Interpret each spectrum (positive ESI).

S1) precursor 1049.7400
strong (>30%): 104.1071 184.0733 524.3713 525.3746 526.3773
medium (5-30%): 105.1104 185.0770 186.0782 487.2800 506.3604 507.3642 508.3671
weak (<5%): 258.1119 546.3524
Best ion formula, uncertain: C52H109N2O14P2+. The selected precursor is its M+2 isotope peak. (p = 0.89). Elutes at 22.9 min.

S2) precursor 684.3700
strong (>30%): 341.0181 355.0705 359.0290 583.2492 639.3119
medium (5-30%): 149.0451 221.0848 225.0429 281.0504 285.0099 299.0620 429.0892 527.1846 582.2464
Likely siloxane background ion. (p = 0.95). Elutes at 21.4 min.

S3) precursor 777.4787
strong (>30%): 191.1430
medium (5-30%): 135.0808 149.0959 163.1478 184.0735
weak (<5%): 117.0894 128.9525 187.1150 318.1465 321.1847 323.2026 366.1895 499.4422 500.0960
By mass alone: 163.1478 C12H19+, 135.0808 C9H11O+. No confident formula. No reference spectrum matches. Elutes at 24.8 min.

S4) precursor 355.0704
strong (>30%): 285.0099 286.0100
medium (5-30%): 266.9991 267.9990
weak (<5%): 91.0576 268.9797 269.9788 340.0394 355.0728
Likely siloxane background ion. This scan alone may not settle the call. (p = 0.93). Elutes at 21.0 min.

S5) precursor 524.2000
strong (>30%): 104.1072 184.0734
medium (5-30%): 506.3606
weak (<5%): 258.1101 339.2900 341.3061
Ranked ion formulas (unconfirmed): C22H40NO7P2S+ 0.71; C25H31N3NaO8+ 0.22. If right, neutral C22H39NO7P2S, [M+H]+. If C22H40NO7P2S+: fragment formulas: 184.0734 C5H15NO4P+, 104.1072 C5H14NO+. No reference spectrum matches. Elutes at 26.0 min.

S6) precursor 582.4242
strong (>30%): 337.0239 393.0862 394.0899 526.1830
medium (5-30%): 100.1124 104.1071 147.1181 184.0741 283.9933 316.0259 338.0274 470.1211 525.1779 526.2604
By mass alone: 104.1071 C5H14NO+, 100.1124 C6H14N+. Commonly read as 104.1071 (choline), though other structures fit. No confident formula. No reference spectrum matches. Elutes at 22.7 min.

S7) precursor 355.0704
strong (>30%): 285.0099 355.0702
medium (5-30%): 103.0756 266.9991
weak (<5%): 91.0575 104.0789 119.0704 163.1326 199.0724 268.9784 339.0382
Likely siloxane background ion. (p = 0.95). Elutes at 25.7 min.

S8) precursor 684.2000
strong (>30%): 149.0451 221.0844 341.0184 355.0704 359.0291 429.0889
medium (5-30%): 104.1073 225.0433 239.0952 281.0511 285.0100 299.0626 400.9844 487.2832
By mass alone: 104.1073 C5H14NO+. No confident formula. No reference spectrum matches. Elutes at 23.0 min.

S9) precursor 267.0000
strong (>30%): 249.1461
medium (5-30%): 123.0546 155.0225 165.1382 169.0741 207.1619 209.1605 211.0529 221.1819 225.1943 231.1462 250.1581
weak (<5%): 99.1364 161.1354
Likely inorganic or metal-containing ion. This scan alone may not settle the call. (p = 0.78). Elutes at 23.9 min.

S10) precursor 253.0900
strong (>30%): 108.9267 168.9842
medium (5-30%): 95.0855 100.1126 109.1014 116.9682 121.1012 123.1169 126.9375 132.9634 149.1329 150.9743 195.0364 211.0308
By mass alone: 149.1329 C11H17+, 123.1169 C9H15+, 121.1012 C9H13+, 109.1014 C8H13+, 95.0855 C7H11+. No confident formula. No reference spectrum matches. Elutes at 23.4 min.

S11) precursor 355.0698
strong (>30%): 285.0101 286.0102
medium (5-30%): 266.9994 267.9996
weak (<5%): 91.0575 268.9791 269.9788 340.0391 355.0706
Likely siloxane background ion. This scan alone may not settle the call. (p = 0.93). Elutes at 23.9 min.

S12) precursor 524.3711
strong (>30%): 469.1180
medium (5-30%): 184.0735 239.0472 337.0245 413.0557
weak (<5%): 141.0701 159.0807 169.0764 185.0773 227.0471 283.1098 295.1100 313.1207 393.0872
Composition C26H55NO7P+; not identified further. Much of the strong signal is not assigned to this ion. Elutes at 21.6 min.

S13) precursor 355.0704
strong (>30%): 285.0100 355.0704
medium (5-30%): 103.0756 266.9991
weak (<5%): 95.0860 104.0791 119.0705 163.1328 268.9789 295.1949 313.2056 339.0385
Likely siloxane background ion. (p = 0.95). Elutes at 24.5 min.

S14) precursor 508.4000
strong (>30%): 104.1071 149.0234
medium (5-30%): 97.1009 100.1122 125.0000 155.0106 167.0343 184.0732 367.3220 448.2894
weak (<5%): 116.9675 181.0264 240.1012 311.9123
By mass alone: 104.1071 C5H14NO+, 100.1122 C6H14N+, 97.1009 C7H13+. Commonly read as 104.1071 (choline), though other structures fit. No confident formula. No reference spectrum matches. Elutes at 24.6 min.

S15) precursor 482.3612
strong (>30%): 104.1072 [C5H14NO+] 482.3607 [C24H53NO6P+ (precursor)]
medium (5-30%): 167.9797 184.0734 [C5H15NO4P+] 421.2096
weak (<5%): 125.0000
Likely the lipid LPC O-16:0 (C24H52NO6P, [M+H]+). (p = 0.77). Elutes at 21.0 min.

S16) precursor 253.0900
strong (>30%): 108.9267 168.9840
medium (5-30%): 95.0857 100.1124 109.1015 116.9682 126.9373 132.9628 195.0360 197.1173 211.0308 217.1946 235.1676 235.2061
By mass alone: 109.1015 C8H13+, 95.0857 C7H11+. No confident formula. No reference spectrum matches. Elutes at 22.4 min.

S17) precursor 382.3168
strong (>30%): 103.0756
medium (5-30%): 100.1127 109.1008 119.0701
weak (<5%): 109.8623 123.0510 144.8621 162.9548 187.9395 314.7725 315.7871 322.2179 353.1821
By mass alone: 119.0701 C5H11O3+, 109.1008 C8H13+, 103.0756 C5H11O2+, 100.1127 C6H14N+. No confident formula. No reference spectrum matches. Elutes at 24.6 min.

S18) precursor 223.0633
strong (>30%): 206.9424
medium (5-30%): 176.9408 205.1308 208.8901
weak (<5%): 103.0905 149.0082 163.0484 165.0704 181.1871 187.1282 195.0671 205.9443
Likely siloxane background ion. This scan alone may not settle the call. (p = 0.93). Elutes at 24.0 min.

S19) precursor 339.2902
strong (>30%): 339.2904 [C21H39O3+ (precursor)]
medium (5-30%): 95.0858 [C7H11+] 97.1015 [C7H13+] 109.1014 [C8H13+] 111.1171 [C8H15+] 121.1014 [C9H13+] 123.1171 [C9H15+] 135.1171 [C10H15+] 149.1327 [C11H17+] 163.1483 [C12H19+] 247.2425 [C18H31+ loss of C3H8O3] 265.2530 [C18H33O+ loss of C3H6O2]
weak (<5%): 93.0702 [C7H9+] 107.0858 [C8H11+]
Likely formula C21H40O4 ([M+H-H2O]+, ion C21H39O3+). (p = 0.84). Elutes at 24.0 min.

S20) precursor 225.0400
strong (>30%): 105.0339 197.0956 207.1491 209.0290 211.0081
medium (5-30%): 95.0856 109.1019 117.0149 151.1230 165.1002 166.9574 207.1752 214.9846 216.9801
No confident formula. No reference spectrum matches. Elutes at 24.2 min.

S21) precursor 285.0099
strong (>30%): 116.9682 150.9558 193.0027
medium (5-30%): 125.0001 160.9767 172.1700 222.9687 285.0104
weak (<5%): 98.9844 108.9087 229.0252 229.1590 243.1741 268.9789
Likely inorganic or metal-containing ion. (p = 0.80). Elutes at 24.2 min.

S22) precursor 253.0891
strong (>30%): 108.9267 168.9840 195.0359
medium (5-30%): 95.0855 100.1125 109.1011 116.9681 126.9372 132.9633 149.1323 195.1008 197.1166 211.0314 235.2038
By mass alone: 149.1323 C11H17+, 109.1011 C8H13+, 95.0855 C7H11+. No confident formula. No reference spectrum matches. Elutes at 25.8 min.

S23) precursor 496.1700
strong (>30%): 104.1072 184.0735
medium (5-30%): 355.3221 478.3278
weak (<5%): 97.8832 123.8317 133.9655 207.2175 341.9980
By mass alone: 104.1072 C5H14NO+. Commonly read as 104.1072 (choline), though other structures fit. Ranked ion formulas (unconfirmed): C26H27FN3O4S+ 0.12. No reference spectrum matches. Elutes at 25.4 min.

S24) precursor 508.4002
strong (>30%): 104.1072 [C5H14NO+] 149.0234 [C8H5O3+] 367.3209 [C23H43O3+] 448.2906
medium (5-30%): 95.0865 [C7H11+] 97.1015 [C7H13+] 124.9999 155.0103 163.0154 167.0335 [C8H7O4+] 181.0260 184.0732 [C9H12O4+•] 447.2903 449.2948
Best ion formula, uncertain: C30H54NO5+. This scan alone may not settle the call. (p = 0.75). Elutes at 23.5 min.

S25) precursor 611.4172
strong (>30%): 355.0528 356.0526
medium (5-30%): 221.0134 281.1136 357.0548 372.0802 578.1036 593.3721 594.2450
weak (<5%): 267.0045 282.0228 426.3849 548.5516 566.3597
Likely siloxane background ion. This scan alone may not settle the call. (p = 0.93). Elutes at 21.4 min.

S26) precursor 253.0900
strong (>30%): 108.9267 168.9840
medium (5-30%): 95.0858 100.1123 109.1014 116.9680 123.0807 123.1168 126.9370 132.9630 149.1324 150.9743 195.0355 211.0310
By mass alone: 149.1324 C11H17+, 123.1168 C9H15+, 123.0807 C8H11O+, 109.1014 C8H13+, 95.0858 C7H11+. No confident formula. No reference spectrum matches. Elutes at 21.1 min.

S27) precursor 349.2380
strong (>30%): 149.0233 [C8H5O3+]
medium (5-30%): 94.0799 95.0853 [C7H11+] 109.1021 [C8H13+] 138.8337 147.1169 [C11H15+] 231.0717 233.0905 315.8258
weak (<5%): 118.0711 222.8217
Likely formula C21H32O4 ([M+H]+, ion C21H33O4+). (p = 0.80). Elutes at 22.9 min.

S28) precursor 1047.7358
strong (>30%): 104.1072 [C5H14NO+] 184.0734 [C5H15NO4P+] 524.3716
medium (5-30%): 506.3607 [C26H53NO6P+]
weak (<5%): 125.0000 258.1103 341.3055 538.3869
Composition C52H109N2O14P2+; not identified further. Class: Glycerophospholipids. (p = 0.99). Elutes at 22.8 min.

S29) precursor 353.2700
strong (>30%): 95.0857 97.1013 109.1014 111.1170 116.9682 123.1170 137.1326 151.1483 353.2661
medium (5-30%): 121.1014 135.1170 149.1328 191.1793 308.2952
By mass alone: 151.1483 C11H19+, 149.1328 C11H17+, 137.1326 C10H17+, 135.1170 C10H15+, 123.1170 C9H15+, 121.1014 C9H13+, 111.1170 C8H15+, 109.1014 C8H13+, 97.1013 C7H13+, 95.0857 C7H11+. Ranked ion formulas (unconfirmed): C21H37O4+ 0.33. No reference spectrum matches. Elutes at 23.6 min.

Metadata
Sample origin: Mus musculus
Mass spectrometer: LTQ Orbitrap Velos
Preparation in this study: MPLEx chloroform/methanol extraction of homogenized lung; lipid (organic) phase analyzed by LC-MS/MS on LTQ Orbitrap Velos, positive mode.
Time: 4 days
Material: lung
Method: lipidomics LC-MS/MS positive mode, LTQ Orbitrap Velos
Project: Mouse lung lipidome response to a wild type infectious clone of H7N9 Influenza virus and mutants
